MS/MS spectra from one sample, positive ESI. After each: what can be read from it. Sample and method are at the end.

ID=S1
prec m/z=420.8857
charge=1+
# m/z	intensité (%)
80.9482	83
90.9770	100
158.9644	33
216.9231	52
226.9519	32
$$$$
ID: Likely inorganic or metal-containing ion. Estimated probability 0.80. It comes off at 1.4 min.

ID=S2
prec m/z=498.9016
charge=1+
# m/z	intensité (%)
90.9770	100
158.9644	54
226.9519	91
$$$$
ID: Probably not a sample metabolite as such: salt cluster ion, C7H3O10F6Na6+. Estimated probability 0.96. It comes off at 1.4 min.

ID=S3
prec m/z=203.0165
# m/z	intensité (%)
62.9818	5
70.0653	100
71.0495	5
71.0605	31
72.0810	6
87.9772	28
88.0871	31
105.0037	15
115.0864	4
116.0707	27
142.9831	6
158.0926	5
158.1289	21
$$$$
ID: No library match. No confident formula. It comes off at 1.6 min.

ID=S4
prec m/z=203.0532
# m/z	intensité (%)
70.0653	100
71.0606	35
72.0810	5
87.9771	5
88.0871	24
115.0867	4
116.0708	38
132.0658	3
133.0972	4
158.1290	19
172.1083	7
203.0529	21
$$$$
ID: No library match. No confident formula. It comes off at 1.6 min.

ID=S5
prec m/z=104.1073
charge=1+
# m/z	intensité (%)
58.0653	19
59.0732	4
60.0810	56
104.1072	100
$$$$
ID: [M]+ of C5H14NO, probably Choline, C[N+](C)(C)CCO. Likely class: Organonitrogen compounds. Estimated probability 0.82. It comes off at 1.4 min.
Peak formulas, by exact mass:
104.1072: precursor
60.0810: C3H10N+ protonated trimethylamine
58.0653: C3H8N+ dimethyliminium
Chance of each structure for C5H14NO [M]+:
Choline, C[N+](C)(C)CCO 82%
not listed 18%

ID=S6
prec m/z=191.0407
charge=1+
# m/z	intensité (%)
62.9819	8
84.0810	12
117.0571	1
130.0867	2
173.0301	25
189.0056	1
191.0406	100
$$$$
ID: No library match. No confident formula. Precursor loses H2O to 173.0301. It comes off at 1.5 min.

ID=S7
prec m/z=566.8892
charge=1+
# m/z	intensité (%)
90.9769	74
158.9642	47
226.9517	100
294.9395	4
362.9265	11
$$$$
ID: Likely inorganic or metal-containing ion. Estimated probability 0.80. It comes off at 1.4 min.

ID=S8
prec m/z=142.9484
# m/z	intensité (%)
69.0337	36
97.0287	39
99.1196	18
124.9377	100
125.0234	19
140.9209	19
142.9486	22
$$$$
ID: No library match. No confident formula. Precursor loses H2O to 124.9377. It comes off at 1.6 min.

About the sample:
Acquired on: Orbitrap ID-X
Study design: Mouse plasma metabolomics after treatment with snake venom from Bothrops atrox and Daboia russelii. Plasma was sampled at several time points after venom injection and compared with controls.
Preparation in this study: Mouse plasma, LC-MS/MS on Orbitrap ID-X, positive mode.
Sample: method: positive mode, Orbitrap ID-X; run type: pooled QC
Project: Snake Metabolomics bothrops Daboia
Tags: Snake Metabolomics
